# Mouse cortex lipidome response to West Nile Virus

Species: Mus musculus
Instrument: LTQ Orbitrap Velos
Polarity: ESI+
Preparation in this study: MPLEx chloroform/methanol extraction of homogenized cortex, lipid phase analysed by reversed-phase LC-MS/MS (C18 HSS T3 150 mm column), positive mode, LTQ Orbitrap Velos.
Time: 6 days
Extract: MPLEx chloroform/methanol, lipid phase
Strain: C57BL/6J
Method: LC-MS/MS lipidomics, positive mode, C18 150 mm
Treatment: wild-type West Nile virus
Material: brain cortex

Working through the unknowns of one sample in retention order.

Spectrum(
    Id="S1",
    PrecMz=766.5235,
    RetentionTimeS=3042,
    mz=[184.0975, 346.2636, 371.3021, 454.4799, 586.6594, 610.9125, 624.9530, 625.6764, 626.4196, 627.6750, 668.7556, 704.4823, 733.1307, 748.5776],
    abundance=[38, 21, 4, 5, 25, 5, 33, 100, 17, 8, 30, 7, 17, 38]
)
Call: Ion formula probably C43H75NO8P+. The selected precursor is its M+2 isotope peak.

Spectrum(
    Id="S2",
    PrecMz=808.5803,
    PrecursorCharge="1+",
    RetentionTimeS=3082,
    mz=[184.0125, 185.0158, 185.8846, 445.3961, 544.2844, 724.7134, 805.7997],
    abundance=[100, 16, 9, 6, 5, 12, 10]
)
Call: Ion formula probably C46H83NO8P+. A better scan would help confirm this. (p = 0.70)

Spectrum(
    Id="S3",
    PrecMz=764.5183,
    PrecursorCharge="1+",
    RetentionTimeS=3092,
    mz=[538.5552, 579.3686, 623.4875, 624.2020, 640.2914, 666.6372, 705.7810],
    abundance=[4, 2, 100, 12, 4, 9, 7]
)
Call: Ion formula probably C43H75NO8P+.

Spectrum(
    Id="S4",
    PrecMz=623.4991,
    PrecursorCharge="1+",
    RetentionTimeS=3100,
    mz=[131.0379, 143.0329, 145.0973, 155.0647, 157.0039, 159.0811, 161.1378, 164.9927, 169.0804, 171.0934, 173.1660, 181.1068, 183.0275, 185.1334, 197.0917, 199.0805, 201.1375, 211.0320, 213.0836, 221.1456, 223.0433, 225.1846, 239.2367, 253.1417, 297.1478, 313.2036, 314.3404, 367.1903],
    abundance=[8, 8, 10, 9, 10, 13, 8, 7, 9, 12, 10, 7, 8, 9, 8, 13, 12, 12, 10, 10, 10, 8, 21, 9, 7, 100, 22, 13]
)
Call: Ion formula C41H67O4+; adduct and structure open. A better scan would help confirm this. Some main peaks are unassigned, so the spectrum may be mixed.

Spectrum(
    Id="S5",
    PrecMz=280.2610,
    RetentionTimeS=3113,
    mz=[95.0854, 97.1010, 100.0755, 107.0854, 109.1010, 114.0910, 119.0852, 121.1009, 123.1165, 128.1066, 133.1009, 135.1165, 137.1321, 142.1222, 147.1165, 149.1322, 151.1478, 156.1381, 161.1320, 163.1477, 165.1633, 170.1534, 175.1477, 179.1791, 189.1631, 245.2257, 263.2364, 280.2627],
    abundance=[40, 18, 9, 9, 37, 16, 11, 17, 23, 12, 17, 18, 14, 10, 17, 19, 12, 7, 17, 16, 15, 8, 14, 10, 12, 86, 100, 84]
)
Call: C18H34NO+; most likely C18H33NO as [M+H]+. No structure assigned. Likely class: Fatty Acyls. (p = 0.87).
Annotated peaks: 95.0854: C7H11+ | 97.1010: C7H13+ | 100.0755: C5H10NO+ | 107.0854: C8H11+ | 109.1010: C8H13+ | 114.0910: C6H12NO+ | 119.0852: C9H11+ | 121.1009: C9H13+ | 123.1165: C9H15+ | 128.1066: C7H14NO+ | 133.1009: C10H13+ | 135.1165: C10H15+ | 137.1321: C10H17+ | 142.1222: C8H16NO+ | 147.1165: C11H15+ | 149.1322: C11H17+ | 151.1478: C11H19+ | 156.1381: C9H18NO+ | 163.1477: C12H19+ | 165.1633: C12H21+ | 170.1534: C10H20NO+ | 179.1791: C13H23+ | 245.2257: C18H29+ (H2O + NH3 lost) | 263.2364: C18H31O+ (NH3 lost) | 280.2627: precursor

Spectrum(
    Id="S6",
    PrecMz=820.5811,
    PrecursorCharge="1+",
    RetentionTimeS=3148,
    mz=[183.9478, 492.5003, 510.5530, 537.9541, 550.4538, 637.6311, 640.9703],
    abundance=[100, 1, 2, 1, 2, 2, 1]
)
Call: Ion formula probably C47H83NO8P+. Some main peaks are unassigned, so the spectrum may be mixed.

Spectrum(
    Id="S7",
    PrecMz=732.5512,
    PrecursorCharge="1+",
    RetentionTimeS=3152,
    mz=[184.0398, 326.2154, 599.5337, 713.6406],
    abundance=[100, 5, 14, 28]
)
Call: Tentatively the lipid PC 32:1 (C40H78NO8P, [M+H]+). (p = 0.53).
Annotated peaks: 184.0398: C11H6NO2+

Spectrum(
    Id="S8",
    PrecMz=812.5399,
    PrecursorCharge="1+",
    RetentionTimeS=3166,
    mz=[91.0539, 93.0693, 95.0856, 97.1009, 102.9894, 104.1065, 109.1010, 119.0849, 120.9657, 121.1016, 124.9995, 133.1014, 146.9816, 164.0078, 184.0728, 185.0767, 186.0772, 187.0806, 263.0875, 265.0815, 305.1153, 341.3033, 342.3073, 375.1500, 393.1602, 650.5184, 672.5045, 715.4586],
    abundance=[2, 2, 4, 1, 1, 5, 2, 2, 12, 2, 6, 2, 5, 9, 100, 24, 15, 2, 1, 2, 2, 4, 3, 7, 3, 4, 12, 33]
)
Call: Likely the lipid PS 38:4 (C44H78NO10P, [M+H]+). (p = 0.77).
Annotated peaks: 104.1065: C5H14NO+ | 124.9995: C2H6O4P+ | 184.0728: C5H15NO4P+ | 715.4586: C41H66NO7P+•

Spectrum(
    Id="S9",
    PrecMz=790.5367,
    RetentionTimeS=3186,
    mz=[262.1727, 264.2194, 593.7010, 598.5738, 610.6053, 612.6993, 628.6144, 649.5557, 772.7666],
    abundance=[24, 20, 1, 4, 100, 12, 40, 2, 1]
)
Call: Ion formula probably C45H77NO8P+. A better scan would help confirm this. Some main peaks are unassigned, so the spectrum may be mixed.

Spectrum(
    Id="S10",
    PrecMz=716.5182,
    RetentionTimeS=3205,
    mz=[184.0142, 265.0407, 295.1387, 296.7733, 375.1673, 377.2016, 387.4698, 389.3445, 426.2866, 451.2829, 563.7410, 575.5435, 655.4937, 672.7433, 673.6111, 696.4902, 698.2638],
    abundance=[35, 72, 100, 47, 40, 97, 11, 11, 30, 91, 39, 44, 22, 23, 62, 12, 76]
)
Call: Ion formula probably C39H75NO8P+.

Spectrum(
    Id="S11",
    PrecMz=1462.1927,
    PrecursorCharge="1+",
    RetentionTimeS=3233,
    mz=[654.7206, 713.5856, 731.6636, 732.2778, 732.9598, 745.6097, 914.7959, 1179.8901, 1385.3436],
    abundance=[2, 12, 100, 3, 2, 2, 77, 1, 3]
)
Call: Ion formula probably C82H167N4O12P2+. Another ion of the same compound would help confirm this. Some main peaks are unassigned, so the spectrum may be mixed.

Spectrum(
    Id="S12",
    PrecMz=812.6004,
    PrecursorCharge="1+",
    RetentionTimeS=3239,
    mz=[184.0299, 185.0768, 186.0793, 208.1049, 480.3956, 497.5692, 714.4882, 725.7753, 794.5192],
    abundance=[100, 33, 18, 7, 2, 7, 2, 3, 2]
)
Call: Tentatively the lipid PC 38:4 (C46H84NO8P, [M+H]+). The selected precursor is its M+2 isotope peak. (p = 0.51)

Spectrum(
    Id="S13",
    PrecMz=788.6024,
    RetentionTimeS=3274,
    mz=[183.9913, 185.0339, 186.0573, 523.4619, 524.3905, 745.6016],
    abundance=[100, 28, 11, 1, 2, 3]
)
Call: Ion formula probably C44H85NO8P+. The selected precursor is its M+2 isotope peak. (p = 0.50)

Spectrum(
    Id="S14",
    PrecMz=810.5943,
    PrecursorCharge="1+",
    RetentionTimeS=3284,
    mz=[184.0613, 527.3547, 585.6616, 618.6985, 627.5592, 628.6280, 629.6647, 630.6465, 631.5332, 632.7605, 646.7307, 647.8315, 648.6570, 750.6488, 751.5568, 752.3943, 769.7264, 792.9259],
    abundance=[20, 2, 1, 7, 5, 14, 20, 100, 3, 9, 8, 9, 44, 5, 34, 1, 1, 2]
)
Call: Ion formula probably C46H85NO8P+. A better scan would help confirm this. Some main peaks are unassigned, so the spectrum may be mixed.

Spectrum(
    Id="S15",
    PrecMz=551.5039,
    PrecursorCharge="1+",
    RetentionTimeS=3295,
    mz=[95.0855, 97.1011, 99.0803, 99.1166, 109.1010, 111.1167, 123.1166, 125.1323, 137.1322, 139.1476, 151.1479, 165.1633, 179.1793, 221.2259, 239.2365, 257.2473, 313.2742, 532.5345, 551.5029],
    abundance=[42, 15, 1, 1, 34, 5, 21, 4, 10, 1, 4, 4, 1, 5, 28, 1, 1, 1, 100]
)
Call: Ion formula C35H67O4+; adduct and structure open. Likely class: Glycerolipids. (p = 1.00).
Annotated peaks: 95.0855: C7H11+ | 97.1011: C7H13+ | 109.1010: C8H13+ | 111.1167: C8H15+ | 123.1166: C9H15+ | 125.1323: C9H17+ | 137.1322: C10H17+ | 151.1479: C11H19+ | 165.1633: C12H21+ | 221.2259: C16H29+ | 239.2365: C16H31O+ | 551.5029: precursor

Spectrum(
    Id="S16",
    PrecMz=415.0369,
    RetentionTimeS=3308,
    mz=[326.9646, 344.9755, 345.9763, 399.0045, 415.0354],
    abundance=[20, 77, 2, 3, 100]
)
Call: Reads as inorganic or metal-containing ion. (p = 0.80)

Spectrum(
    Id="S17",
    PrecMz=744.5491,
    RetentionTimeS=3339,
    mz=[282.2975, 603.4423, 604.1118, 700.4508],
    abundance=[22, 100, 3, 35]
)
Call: Ion formula probably C41H79NO8P+. A better scan would help confirm this.

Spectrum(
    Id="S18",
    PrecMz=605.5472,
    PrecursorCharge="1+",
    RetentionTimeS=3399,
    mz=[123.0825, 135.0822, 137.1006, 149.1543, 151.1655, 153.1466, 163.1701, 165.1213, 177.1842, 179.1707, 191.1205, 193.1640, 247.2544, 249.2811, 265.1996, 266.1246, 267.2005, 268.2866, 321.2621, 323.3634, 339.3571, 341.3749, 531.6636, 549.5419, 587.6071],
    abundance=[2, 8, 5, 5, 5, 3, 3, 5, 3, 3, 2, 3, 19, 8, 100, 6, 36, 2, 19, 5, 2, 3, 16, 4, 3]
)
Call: Ion formula C39H73O4+; adduct and structure open. A better scan would help confirm this.

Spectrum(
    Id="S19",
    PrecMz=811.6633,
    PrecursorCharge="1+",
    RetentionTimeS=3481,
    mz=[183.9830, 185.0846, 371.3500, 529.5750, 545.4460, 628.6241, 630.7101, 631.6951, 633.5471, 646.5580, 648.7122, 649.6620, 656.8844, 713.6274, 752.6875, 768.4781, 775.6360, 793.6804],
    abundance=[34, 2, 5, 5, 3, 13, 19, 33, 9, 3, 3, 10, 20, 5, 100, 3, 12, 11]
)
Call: Ion formula probably C47H92N2O6P+. A better scan would help confirm this.
